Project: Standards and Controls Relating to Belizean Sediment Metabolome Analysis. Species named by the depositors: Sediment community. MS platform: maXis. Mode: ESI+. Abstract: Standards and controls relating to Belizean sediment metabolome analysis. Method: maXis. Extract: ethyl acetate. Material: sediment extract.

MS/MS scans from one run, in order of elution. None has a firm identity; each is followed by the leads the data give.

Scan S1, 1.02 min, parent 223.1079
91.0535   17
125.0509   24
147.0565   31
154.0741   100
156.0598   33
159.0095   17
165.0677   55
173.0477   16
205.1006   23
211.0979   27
Ion formula probably C11H15N2O3+. A better scan would help confirm this. Much of the strong signal is not assigned to this ion.

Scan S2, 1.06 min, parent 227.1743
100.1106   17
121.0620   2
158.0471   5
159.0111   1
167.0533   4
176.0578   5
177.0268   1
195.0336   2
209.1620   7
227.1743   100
Mass differences fit H2O to 209.1620. Ion formula C12H23N2O2+; adduct and structure open. A better scan would help confirm this.

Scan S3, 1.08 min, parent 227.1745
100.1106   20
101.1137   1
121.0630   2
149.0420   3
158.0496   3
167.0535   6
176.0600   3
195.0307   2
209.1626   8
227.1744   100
Mass differences fit H2O to 209.1626. Ion C12H23N2O2+, likely [M+H]+ of C12H22N2O2; structure open. A better scan would help confirm this.
Ranked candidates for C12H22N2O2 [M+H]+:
- 1,8-diazacyclotetradecane-2,7-dione, O=C1CCCCC(=O)NCCCCCCN1, p=0.39
- not listed, p=0.61

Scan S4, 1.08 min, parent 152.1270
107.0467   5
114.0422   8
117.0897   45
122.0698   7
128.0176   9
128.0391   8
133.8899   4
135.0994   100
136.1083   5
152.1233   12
Mass differences fit NH3 to 135.0994, H2O + NH3 to 117.0897. Ion formula probably C6H18NO3+. This spectrum alone may not be enough to confirm it.

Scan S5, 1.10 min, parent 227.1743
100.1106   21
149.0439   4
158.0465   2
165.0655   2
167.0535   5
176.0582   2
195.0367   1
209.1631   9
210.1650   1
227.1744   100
Mass differences fit H2O to 209.1631. Ion C12H23N2O2+, likely [M+H]+ of C12H22N2O2; structure open. A better scan would help confirm this.
Ranked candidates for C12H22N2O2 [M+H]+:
- 1,8-diazacyclotetradecane-2,7-dione, O=C1CCCCC(=O)NCCCCCCN1, p=0.39
- not listed, p=0.61

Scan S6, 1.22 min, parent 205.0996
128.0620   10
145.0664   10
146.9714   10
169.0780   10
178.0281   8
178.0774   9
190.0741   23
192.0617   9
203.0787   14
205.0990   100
Ion formula probably C16H13+. This spectrum alone may not be enough to confirm it.

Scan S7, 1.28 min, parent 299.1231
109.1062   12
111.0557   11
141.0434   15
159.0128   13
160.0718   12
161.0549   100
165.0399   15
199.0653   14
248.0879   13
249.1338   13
Formula candidates: C13H19N2O6+ (32% of fragment height).

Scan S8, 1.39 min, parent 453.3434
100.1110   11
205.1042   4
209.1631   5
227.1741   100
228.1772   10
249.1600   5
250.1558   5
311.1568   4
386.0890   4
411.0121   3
Ion formula probably C24H45N4O4+.

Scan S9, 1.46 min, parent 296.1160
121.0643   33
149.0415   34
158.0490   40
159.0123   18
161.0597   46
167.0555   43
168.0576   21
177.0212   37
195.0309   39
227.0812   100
Low-mass fragments fit 121.0643 C8H9O+.

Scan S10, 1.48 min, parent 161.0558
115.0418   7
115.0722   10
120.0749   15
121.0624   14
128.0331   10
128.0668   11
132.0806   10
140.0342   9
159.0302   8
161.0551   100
Low-mass fragments fit 128.0331 C5H6NO3+.

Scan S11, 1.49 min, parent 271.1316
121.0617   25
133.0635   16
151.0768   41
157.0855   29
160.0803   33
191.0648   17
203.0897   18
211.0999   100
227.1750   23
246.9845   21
Low-mass fragments fit 157.0855 C8H13O3+.

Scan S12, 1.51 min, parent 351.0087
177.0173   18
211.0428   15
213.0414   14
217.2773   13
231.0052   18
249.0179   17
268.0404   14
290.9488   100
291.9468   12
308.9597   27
Mass differences fit C3H6 to 308.9597.

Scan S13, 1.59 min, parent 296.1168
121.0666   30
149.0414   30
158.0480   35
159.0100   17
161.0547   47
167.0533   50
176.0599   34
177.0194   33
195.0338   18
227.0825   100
No confident match or formula.

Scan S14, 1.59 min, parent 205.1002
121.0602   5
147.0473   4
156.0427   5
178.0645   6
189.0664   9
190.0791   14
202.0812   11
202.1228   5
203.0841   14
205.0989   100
Ion formula probably C16H13+. This spectrum alone may not be enough to confirm it.

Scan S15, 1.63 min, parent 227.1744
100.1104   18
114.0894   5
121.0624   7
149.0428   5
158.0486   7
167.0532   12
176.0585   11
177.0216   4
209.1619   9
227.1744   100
Mass differences fit H2O to 209.1619. Ion formula C12H23N2O2+; adduct and structure open. A better scan would help confirm this.

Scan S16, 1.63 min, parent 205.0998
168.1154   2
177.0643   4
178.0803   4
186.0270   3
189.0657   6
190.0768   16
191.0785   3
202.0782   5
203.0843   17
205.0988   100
Ion formula probably C16H13+. This spectrum alone may not be enough to confirm it.

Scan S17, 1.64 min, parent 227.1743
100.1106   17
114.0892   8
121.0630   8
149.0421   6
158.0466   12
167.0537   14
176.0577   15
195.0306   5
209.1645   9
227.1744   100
Ion formula C12H23N2O2+; adduct and structure open. A better scan would help confirm this.

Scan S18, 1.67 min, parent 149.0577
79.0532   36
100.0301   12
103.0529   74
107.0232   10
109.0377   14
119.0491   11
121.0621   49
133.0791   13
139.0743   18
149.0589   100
Mass differences fit CO to 121.0621, CH2O2 to 103.0529. Low-mass fragments fit 103.0529 C8H7+, 79.0532 C6H7+.

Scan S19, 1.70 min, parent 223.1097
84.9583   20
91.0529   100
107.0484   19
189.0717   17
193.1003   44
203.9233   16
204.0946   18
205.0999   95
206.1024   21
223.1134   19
Low-mass fragments fit 107.0484 C7H7O+.

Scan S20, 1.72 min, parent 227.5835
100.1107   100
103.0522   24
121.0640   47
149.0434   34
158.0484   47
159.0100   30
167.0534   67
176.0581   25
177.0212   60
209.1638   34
Not annotated.

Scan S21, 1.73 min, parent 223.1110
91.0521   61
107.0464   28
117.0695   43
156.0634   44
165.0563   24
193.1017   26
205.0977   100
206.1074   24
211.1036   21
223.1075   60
Low-mass fragments fit 117.0695 C9H9+.

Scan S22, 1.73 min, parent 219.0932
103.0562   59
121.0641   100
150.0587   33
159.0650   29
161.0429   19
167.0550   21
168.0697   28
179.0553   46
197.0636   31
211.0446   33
Unknown.

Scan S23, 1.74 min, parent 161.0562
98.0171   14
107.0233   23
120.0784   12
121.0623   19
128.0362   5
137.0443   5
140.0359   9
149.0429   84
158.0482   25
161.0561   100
Mass differences fit 3 H2O to 107.0233.

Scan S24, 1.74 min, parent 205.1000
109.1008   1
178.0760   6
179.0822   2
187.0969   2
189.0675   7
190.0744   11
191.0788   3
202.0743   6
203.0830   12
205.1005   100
Ion formula probably C16H13+. This spectrum alone may not be enough to confirm it.

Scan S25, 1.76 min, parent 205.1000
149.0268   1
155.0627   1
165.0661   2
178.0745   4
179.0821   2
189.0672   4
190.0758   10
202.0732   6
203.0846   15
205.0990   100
Ion formula probably C16H13+. This spectrum alone may not be enough to confirm it.

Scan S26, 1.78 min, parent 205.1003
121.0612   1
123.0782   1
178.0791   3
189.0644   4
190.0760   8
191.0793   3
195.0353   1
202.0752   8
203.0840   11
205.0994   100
Ion formula probably C16H13+. This spectrum alone may not be enough to confirm it.

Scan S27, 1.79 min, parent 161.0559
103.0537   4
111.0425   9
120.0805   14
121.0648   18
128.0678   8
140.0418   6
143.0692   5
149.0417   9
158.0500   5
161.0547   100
No confident match or formula.

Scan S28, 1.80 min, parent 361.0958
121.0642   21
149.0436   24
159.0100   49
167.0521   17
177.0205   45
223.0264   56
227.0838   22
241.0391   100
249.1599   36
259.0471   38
Low-mass fragments fit 149.0436 C5H9O5+, 121.0642 C8H9O+.

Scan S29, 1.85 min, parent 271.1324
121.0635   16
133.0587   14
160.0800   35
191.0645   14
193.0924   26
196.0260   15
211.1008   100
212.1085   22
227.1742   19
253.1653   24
Not annotated.

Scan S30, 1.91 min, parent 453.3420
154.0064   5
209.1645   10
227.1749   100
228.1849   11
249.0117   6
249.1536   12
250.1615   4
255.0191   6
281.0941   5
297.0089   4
Ion formula probably C24H45N4O4+.

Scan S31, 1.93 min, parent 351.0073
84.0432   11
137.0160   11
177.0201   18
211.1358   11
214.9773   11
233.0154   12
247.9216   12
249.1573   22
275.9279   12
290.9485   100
Likely inorganic or metal-containing ion. A better scan would help confirm this.

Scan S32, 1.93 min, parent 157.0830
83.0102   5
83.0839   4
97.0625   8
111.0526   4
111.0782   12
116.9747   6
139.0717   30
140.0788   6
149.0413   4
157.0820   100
Mass differences fit H2O to 139.0717, CH2O2 to 111.0782, C2H4O2 to 97.0625.

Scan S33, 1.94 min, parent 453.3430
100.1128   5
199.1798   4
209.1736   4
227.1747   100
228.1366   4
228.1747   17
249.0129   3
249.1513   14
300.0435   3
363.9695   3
Ion formula probably C24H45N4O4+.

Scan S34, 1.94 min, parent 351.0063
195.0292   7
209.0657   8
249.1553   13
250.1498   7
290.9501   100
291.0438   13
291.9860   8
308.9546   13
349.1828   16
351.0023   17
Likely inorganic or metal-containing ion. A better scan would help confirm this.
